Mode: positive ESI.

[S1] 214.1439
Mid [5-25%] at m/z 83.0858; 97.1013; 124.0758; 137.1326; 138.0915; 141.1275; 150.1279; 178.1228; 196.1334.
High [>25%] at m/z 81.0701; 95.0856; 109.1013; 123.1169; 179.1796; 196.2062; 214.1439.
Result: Ion C11H20NO3+, likely [M+H]+ of C11H19NO3; structure open. Estimated probability 0.83. Eluted at 234 s.
Assigned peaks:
- 81.0701 C6H9+ (C5H11NO3 lost)
- 83.0858 C6H11+ (C5H9NO3 lost)
- 95.0856 C7H11+ (C4H9NO3 lost)
- 97.1013 C7H13+ (C4H7NO3 lost)
- 109.1013 C8H13+ (C3H7NO3 lost)
- 123.1169 C9H15+ (C2H5NO3 lost)
- 124.0758 C7H10NO+ (C4H10O2 lost)
- 137.1326 C10H17+ (CH3NO3 lost)
- 138.0915 C8H12NO+ (C3H8O2 lost)
- 141.1275 C9H17O+ (C2H3NO2 lost)
- 150.1279 C10H16N+ (CH2O2 + H2O lost)
- 178.1228 C11H16NO+ (2 H2O lost)
- 196.1334 C11H18NO2+ (H2O lost)
- 214.1439 C11H20NO3+ precursor

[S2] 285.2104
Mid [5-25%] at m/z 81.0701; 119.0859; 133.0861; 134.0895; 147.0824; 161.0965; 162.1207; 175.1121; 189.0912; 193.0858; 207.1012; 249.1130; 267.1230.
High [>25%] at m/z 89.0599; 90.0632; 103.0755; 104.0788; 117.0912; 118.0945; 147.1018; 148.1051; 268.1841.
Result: The ion is C12H30NO6+. What was isolated is the M+1 isotope of that ion. Eluted at 232 s.

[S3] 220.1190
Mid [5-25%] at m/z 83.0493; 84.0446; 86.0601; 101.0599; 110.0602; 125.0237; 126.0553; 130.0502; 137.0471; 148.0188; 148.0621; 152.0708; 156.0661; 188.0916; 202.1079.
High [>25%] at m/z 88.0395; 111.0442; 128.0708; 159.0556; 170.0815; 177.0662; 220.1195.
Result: The ion is C9H18NO5+. Estimated probability 0.91. Eluted at 56 s.
Assigned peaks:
- 83.0493 C5H7O+ (C4H11NO4 lost)
- 84.0446 C4H6NO+ (C5H12O4 lost)
- 86.0601 C4H8NO+ (C5H10O4 lost)
- 88.0395 C3H6NO2+ (C6H12O3 lost)
- 101.0599 C5H9O2+ (C4H9NO3 lost)
- 110.0602 C6H8NO+ (C3H10O4 lost)
- 111.0442 C6H7O2+ (C3H11NO3 lost)
- 125.0237 C6H5O3+ (C3H13NO2 lost)
- 126.0553 C6H8NO2+ (C3H10O3 lost)
- 128.0708 C6H10NO2+ (C3H8O3 lost)
- 130.0502 C5H8NO3+ (C4H10O2 lost)
- 137.0471 C7H7NO2+•
- 152.0708 C8H10NO2+ (CH8O3 lost)
- 156.0661 C7H10NO3+ (C2H8O2 lost)
- 170.0815 C8H12NO3+ (CH6O2 lost)
- 188.0916 C8H14NO4+ (CH4O lost)
- 202.1079 C9H16NO4+ (H2O lost)
- 220.1195 C9H18NO5+ precursor

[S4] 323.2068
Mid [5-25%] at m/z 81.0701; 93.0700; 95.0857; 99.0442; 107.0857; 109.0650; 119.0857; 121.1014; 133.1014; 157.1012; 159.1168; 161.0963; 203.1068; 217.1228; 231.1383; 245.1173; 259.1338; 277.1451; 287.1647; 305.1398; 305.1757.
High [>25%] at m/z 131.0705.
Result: Tentative composition C15H31O7+. Estimated probability 0.59. Eluted at 368 s.
Assigned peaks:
- 81.0701 C6H9+
- 93.0700 C7H9+
- 95.0857 C7H11+
- 99.0442 C5H7O2+
- 107.0857 C8H11+
- 109.0650 C7H9O+
- 119.0857 C9H11+
- 121.1014 C9H13+
- 131.0705 C6H11O3+ (C9H20O4 lost)
- 133.1014 C10H13+ (C5H18O7 lost)
- 157.1012 C12H13+ (C3H18O7 lost)
- 159.1168 C12H15+ (C3H16O7 lost)
- 161.0963 C11H13O+ (C4H18O6 lost)

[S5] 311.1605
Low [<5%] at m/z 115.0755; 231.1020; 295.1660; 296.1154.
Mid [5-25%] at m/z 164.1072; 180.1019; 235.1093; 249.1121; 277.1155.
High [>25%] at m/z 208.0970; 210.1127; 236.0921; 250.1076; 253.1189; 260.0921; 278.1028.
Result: Tentative composition C15H23N2O5+. Another ion of the same compound would help confirm this. Estimated probability 0.57. Eluted at 216 s.
Assigned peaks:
- 115.0755 C6H11O2+ (C9H12N2O3 lost)
- 164.1072 C10H14NO+ (C5H9NO4 lost)
- 180.1019 C10H14NO2+ (C5H9NO3 lost)
- 208.0970 C11H14NO3+ (C4H9NO2 lost)
- 210.1127 C11H16NO3+ (C4H7NO2 lost)
- 231.1020 C14H15O3+ (CH8N2O2 lost)
- 236.0921 C12H14NO4+ (C3H9NO lost)
- 249.1121 C14H17O4+ (CH6N2O lost)
- 250.1076 C13H16NO4+ (C2H7NO lost)
- 253.1189 C12H17N2O4+ (C3H6O lost)

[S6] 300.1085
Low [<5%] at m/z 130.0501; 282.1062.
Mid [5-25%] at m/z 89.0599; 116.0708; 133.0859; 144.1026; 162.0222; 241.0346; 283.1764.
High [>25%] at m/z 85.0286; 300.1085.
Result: Tentative formulas, best first: C13H18NO7+ (score 0.25, explains 69%). Low-mass fragments fit 144.1026 C7H14NO2+, 133.0859 C6H13O3+, 116.0708 C5H10NO2+, 89.0599 C4H9O2+, 85.0286 C4H5O2+. Eluted at 60 s.

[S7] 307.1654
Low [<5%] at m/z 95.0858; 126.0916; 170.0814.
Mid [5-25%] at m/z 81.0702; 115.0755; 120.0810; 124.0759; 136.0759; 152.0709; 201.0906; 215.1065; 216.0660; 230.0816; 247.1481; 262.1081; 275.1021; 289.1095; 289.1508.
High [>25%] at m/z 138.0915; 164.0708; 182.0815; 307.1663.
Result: Tentative composition C16H23N2O4+. Estimated probability 0.72. Eluted at 285 s.
Assigned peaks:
- 81.0702 C6H9+
- 95.0858 C7H11+
- 115.0755 C6H11O2+ (C10H12N2O2 lost)
- 120.0810 C8H10N+ (C8H13NO4 lost)
- 124.0759 C7H10NO+ (C9H13NO3 lost)
- 126.0916 C7H12NO+ (C9H11NO3 lost)
- 136.0759 C8H10NO+ (C8H13NO3 lost)
- 138.0915 C8H12NO+ (C8H11NO3 lost)
- 152.0709 C8H10NO2+ (C8H13NO2 lost)
- 164.0708 C9H10NO2+ (C7H13NO2 lost)
- 170.0814 C8H12NO3+ (C8H11NO lost)
- 182.0815 C9H12NO3+ (C7H11NO lost)
- 201.0906 C13H13O2+ (C3H10N2O2 lost)
- 215.1065 C14H15O2+ (C2H8N2O2 lost)
- 230.0816 C13H12NO3+ (C3H11NO lost)
- 262.1081 C14H16NO4+ (C2H7N lost)
- 307.1663 C16H23N2O4+ precursor

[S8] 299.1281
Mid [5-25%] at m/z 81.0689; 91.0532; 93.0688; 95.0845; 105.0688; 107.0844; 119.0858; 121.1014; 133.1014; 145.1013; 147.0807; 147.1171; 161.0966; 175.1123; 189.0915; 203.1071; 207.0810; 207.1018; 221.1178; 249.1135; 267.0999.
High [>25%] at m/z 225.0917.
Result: Ion C18H19O4+, likely [M+H]+ of C18H18O4; structure open. Estimated probability 0.82. Eluted at 402 s.
Ranked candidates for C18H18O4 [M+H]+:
- Infectocaryone, COC(=O)CC1CC=CC(=O)C1=C(O)C=Cc1ccccc1, p=0.07
- COC(=O)CC1CC=CC2=C1C(=O)CC(c1ccccc1)O2, p=0.07
- not listed, p=0.86
Assigned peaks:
- 119.0858 C9H11+ (C9H8O4 lost)
- 121.1014 C9H13+ (C9H6O4 lost)
- 133.1014 C10H13+ (C8H6O4 lost)
- 145.1013 C11H13+ (C7H6O4 lost)
- 147.0807 C10H11O+ (C8H8O3 lost)
- 147.1171 C11H15+ (C7H4O4 lost)
- 161.0966 C11H13O+ (C7H6O3 lost)
- 175.1123 C12H15O+ (C6H4O3 lost)
- 189.0915 C12H13O2+ (C6H6O2 lost)
- 203.1071 C13H15O2+ (C5H4O2 lost)
- 207.0810 C15H11O+ (C3H8O3 lost)
- 207.1018 C12H15O3+ (C6H4O lost)
- 225.0917 C15H13O2+ (C3H6O2 lost)

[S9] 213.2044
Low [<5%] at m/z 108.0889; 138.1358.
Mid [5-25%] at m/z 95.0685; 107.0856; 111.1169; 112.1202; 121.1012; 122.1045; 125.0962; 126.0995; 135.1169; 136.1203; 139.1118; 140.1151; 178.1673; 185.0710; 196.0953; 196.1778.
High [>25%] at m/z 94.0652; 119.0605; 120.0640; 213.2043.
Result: Tentative composition C13H26NO+. What was isolated is the M+1 isotope of that ion. Eluted at 256 s.

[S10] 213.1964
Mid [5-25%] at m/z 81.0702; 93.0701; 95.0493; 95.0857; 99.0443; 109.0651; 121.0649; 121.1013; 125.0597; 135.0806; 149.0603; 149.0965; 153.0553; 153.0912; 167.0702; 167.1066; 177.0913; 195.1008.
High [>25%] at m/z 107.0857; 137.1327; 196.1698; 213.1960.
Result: Tentative composition C12H25N2O+. Eluted at 191 s.

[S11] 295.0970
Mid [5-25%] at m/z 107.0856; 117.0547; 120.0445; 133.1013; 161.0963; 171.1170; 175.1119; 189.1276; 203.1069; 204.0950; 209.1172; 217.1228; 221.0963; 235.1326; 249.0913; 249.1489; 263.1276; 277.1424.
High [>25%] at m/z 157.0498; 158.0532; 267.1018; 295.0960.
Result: Tentative composition C18H15O4+. Eluted at 407 s.

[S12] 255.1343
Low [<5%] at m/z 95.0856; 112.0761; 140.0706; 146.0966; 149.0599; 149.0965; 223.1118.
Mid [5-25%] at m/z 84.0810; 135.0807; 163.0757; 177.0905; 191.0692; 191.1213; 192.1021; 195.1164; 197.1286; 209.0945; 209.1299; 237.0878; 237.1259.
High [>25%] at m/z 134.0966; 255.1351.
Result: Ion C12H19N2O4+, likely [M+H]+ of C12H18N2O4; structure open. Estimated probability 0.73. Eluted at 157 s.
Assigned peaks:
- 84.0810 C5H10N+ (C7H9NO4 lost)
- 95.0856 C7H11+ (C5H8N2O4 lost)
- 112.0761 C6H10NO+ (C6H9NO3 lost)
- 134.0966 C9H12N+ (C3H7NO4 lost)
- 135.0807 C9H11O+ (C3H8N2O3 lost)
- 140.0706 C7H10NO2+ (C5H9NO2 lost)
- 146.0966 C10H12N+ (C2H7NO4 lost)
- 149.0599 C9H9O2+ (C3H10N2O2 lost)
- 149.0965 C10H13O+ (C2H6N2O3 lost)
- 163.0757 C10H11O2+ (C2H8N2O2 lost)
- 177.0905 C11H13O2+ (CH6N2O2 lost)
- 192.1021 C11H14NO2+ (CH5NO2 lost)
- 197.1286 C10H17N2O2+ (C2H2O2 lost)
- 255.1351 C12H19N2O4+ precursor

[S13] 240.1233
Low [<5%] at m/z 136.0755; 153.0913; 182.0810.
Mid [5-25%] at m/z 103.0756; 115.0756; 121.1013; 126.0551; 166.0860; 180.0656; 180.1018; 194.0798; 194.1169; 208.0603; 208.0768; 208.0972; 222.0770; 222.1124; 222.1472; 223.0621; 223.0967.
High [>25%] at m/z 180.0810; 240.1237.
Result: The ion is C12H18NO4+. Estimated probability 0.97. Eluted at 251 s.
Assigned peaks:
- 103.0756 C5H11O2+ (C7H7NO2 lost)
- 115.0756 C6H11O2+ (C6H7NO2 lost)
- 121.1013 C9H13+ (C3H5NO4 lost)
- 126.0551 C6H8NO2+ (C6H10O2 lost)
- 136.0755 C8H10NO+ (C4H8O3 lost)
- 153.0913 C9H13O2+ (C3H5NO2 lost)
- 166.0860 C9H12NO2+ (C3H6O2 lost)
- 180.0656 C9H10NO3+ (C3H8O lost)
- 180.1018 C10H14NO2+ (C2H4O2 lost)
- 182.0810 C9H12NO3+ (C3H6O lost)
- 194.1169 C11H16NO2+ (CH2O2 lost)
- 208.0972 C11H14NO3+ (CH4O lost)
- 222.1124 C12H16NO3+ (H2O lost)
- 223.0967 C12H15O4+ (NH3 lost)
- 240.1237 C12H18NO4+ precursor

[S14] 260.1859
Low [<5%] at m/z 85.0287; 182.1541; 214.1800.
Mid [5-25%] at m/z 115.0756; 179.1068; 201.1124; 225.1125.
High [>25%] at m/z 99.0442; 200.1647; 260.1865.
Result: The ion is C13H26NO4+. A better scan would help confirm this. Estimated probability 0.97. Eluted at 264 s.
Assigned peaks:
- 85.0287 C4H5O2+ (C9H21NO2 lost)
- 99.0442 C5H7O2+ (C8H19NO2 lost)
- 115.0756 C6H11O2+ (C7H15NO2 lost)
- 179.1068 C11H15O2+ (C2H11NO2 lost)
- 182.1541 C11H20NO+ (C2H6O3 lost)
- 200.1647 C11H22NO2+ (C2H4O2 lost)
- 201.1124 C10H17O4+ (C3H9N lost)
- 214.1800 C12H24NO2+ (CH2O2 lost)
- 260.1865 C13H26NO4+ precursor

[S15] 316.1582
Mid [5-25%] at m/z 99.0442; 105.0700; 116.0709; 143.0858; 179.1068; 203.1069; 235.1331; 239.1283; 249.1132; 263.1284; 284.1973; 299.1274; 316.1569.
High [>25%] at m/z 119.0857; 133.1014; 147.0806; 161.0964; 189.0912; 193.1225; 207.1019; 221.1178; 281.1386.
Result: Tentative formulas, best first: C15H26NO4S+ (score 0.50, explains 79%). The first would be C15H25NO4S as [M+H]+. Assuming C15H26NO4S+: assigned ions: 239.1283 C13H19O4+, 235.1331 C14H19O3+, 221.1178 C13H17O3+, 207.1019 C12H15O3+, 203.1069 C13H15O2+, 193.1225 C12H17O2+, 189.0912 C12H13O2+, 179.1068 C11H15O2+, 161.0964 C11H13O+, 147.0806 C10H11O+, 143.0858 C11H11+, 133.1014 C10H13+, 119.0857 C9H11+, 116.0709 C5H10NO2+, 105.0700 C8H9+, 99.0442 C5H7O2+. Eluted at 356 s.

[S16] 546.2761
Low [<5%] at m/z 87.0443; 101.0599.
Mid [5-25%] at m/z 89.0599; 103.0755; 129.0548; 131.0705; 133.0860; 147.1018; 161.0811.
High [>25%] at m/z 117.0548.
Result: Tentative composition C22H44NO14+. Estimated probability 0.51. Eluted at 360 s.
Assigned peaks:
- 87.0443 C4H7O2+
- 89.0599 C4H9O2+
- 101.0599 C5H9O2+
- 103.0755 C5H11O2+
- 117.0548 C5H9O3+
- 129.0548 C6H9O3+
- 131.0705 C6H11O3+
- 133.0860 C6H13O3+
- 147.1018 C7H15O3+
- 161.0811 C7H13O4+

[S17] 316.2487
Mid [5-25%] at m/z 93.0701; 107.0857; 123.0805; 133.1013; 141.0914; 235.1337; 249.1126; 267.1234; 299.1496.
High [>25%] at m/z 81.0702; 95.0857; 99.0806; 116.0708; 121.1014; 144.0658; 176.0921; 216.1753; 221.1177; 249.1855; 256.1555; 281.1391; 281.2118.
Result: Tentative composition C17H34NO4+. Estimated probability 0.83. Eluted at 393 s.
Assigned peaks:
- 81.0702 C6H9+
- 93.0701 C7H9+
- 95.0857 C7H11+
- 99.0806 C6H11O+
- 107.0857 C8H11+
- 121.1014 C9H13+ (C8H21NO4 lost)
- 123.0805 C8H11O+ (C9H23NO3 lost)
- 133.1013 C10H13+ (C7H21NO4 lost)
- 141.0914 C8H13O2+ (C9H21NO2 lost)
- 176.0921 C7H14NO4+ (C10H20 lost)
- 216.1753 C15H22N+ (C2H12O4 lost)
- 249.1855 C16H25O2+ (CH9NO2 lost)
- 281.2118 C17H29O3+ (H2O + NH3 lost)

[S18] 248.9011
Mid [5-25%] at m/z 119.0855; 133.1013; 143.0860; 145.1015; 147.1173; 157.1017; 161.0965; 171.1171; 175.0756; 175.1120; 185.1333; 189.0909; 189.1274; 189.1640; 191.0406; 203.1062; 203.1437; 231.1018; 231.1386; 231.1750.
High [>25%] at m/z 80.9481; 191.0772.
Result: No annotation. Eluted at 37 s.

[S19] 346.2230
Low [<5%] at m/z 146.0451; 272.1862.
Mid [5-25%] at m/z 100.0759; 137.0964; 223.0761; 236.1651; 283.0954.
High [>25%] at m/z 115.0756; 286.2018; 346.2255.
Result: Tentative formulas, best first: C17H32NO6+ (score 0.81, explains 73%). The first would be C17H31NO6 as [M+H]+. Assuming C17H32NO6+: fragments: 286.2018 C15H28NO4+, 272.1862 C14H26NO4+, 236.1651 C14H22NO2+, 146.0451 C5H8NO4+, 137.0964 C9H13O+, 115.0756 C6H11O2+, 100.0759 C5H10NO+. Mass differences fit C2H4O2 to 286.2018. Eluted at 295 s.

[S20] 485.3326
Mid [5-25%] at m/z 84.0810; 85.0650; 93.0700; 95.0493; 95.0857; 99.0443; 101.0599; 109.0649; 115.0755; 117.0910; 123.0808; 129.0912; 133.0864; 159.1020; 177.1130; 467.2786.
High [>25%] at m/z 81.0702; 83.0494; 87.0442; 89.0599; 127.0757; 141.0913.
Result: Low-mass fragments fit 159.1020 C8H15O3+, 141.0913 C8H13O2+, 133.0864 C6H13O3+, 129.0912 C7H13O2+, 127.0757 C7H11O2+, 123.0808 C8H11O+, 117.0910 C6H13O2+, 115.0755 C6H11O2+, 109.0649 C7H9O+, 101.0599 C5H9O2+, 99.0443 C5H7O2+, 95.0857 C7H11+, 95.0493 C6H7O+, 93.0700 C7H9+, 89.0599 C4H9O2+, 87.0442 C4H7O2+, 85.0650 C5H9O+, 84.0810 C5H10N+, 83.0494 C5H7O+, 81.0702 C6H9+. Eluted at 369 s.

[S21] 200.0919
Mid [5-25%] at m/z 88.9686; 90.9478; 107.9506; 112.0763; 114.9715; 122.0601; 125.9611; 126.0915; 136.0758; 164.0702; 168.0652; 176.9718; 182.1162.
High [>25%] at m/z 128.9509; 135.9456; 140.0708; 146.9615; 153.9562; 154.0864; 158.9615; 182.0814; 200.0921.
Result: The ion is C9H14NO4+. Much of the strong signal is not assigned to this ion. Eluted at 103 s.

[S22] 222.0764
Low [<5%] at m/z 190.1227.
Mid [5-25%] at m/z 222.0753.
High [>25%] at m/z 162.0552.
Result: Ion C11H12NO4+, likely [M+H]+ of C11H11NO4; structure open. Estimated probability 0.72. Eluted at 258 s.
Assigned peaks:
- 162.0552 C9H8NO2+ (C2H4O2 lost)
- 222.0753 C11H12NO4+ precursor

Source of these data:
Source given for the study: environmental samples
MS platform: Q Exactive
Material: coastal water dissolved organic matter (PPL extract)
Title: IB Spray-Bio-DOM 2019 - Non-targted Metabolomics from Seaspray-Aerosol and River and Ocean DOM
